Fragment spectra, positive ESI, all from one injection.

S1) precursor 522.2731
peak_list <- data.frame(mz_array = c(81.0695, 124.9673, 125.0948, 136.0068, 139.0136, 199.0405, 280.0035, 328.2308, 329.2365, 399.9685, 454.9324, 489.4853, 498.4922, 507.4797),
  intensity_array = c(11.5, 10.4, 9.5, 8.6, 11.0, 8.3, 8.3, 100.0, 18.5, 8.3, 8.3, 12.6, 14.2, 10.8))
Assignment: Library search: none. No formula scored well. Low-mass fragments fit 139.0136 C5H3N2O3+, 81.0695 C6H9+. tR 4.9 min.

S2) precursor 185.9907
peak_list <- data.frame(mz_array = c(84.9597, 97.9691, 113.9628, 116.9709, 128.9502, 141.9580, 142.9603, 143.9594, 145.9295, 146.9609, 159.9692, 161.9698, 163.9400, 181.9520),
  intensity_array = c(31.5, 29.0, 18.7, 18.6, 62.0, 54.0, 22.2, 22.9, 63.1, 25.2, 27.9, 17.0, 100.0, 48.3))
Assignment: Likely inorganic or metal-containing ion. tR 15.0 min.

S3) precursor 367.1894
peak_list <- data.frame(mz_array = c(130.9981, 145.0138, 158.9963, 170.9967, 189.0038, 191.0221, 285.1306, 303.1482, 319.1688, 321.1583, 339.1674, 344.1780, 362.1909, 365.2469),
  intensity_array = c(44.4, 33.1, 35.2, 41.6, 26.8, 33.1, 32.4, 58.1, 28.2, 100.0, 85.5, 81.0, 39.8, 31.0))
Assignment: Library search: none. No formula scored well. Low-mass fragments fit 145.0138 C5H5O5+. tR 9.5 min.

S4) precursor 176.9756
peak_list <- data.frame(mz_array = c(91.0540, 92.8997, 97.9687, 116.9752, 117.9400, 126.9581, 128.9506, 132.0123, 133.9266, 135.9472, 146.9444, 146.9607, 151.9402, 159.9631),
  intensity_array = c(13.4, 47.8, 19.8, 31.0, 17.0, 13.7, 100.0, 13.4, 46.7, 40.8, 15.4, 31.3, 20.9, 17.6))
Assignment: Likely inorganic or metal-containing ion. tR 15.0 min.

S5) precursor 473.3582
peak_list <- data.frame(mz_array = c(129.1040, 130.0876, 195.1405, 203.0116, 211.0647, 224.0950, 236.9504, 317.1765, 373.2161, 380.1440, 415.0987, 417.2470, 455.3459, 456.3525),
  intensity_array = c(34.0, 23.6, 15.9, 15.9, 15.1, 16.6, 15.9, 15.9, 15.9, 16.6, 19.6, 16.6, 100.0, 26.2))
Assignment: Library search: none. No formula scored well. Losses from the precursor: H2O to 455.3459. tR 5.7 min.

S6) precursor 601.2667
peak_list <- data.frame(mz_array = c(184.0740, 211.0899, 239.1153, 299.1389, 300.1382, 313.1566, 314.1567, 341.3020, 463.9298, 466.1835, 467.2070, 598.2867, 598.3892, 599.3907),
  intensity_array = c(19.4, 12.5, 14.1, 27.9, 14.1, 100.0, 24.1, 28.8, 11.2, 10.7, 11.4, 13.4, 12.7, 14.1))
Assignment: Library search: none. No formula scored well. tR 8.6 min.

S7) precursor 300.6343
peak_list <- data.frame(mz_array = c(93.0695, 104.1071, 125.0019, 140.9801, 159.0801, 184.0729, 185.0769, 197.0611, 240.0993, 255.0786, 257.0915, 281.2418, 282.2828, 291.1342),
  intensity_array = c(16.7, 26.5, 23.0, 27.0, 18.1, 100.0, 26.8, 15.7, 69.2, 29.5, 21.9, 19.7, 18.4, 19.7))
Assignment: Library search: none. No formula scored well. Low-mass fragments fit 93.0695 C7H9+. tR 7.5 min.

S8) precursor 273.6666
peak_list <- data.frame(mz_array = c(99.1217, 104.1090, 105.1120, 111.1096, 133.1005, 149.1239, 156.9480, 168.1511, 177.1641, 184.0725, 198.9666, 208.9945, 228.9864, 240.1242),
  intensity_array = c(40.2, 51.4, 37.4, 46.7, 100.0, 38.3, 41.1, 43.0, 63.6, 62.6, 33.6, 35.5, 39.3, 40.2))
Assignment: Likely inorganic or metal-containing ion. This scan alone may not settle the call. tR 8.3 min.

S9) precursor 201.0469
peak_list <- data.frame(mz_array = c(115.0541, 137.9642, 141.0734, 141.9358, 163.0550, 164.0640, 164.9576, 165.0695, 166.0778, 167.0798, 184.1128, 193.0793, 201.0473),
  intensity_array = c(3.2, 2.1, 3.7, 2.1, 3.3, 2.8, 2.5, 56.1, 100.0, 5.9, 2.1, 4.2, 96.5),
  assignment = c(NA, NA, NA, NA, NA, NA, NA, "C13H9+ loss of HCl", "C13H10+•", NA, NA, NA, "C13H10Cl+ (precursor)"))
Assignment: Best ion formula, uncertain: C13H10Cl+. Likely class: Benzene and substituted derivatives. This scan alone may not settle the call. tR 5.1 min.
Chance of each structure: 4-Chlorobenzhydrol, OC(c1ccccc1)c1ccc(Cl)cc1 as [M+H-H2O]+ (26%); 8-chloro-2H-fluorene, Clc1cccc2c1=CC1=CCC=CC=21 as [M+H]+ (6%); none of these (68%)

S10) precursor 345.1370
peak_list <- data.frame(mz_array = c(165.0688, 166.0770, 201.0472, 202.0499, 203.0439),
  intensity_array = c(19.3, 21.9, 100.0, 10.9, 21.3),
  assignment = c("C13H9+", "C13H10+•", "C13H10Cl+", NA, NA))
Assignment: Tentatively De(carboxymethoxy) cetirizine acetic acid, O=C(O)CN1CCN(C(c2ccccc2)c2ccc(Cl)cc2)CC1 or a related isomer (C19H21ClN2O2, [M+H]+). tR 5.0 min.
Chance of each structure for C19H21ClN2O2 [M+H]+: De(carboxymethoxy) cetirizine acetic acid, O=C(O)CN1CCN(C(c2ccccc2)c2ccc(Cl)cc2)CC1 (46%); none of these (54%)

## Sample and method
Sample origin: Homo sapiens
Acquired on: maXis 4G
Preparation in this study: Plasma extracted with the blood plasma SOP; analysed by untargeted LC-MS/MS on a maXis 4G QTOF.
Clinical group: healthy
Material: blood plasma
Study: Nobel twin study blood plasma
Tags: blood, serum, twins, NAFLD, Cirrhosis
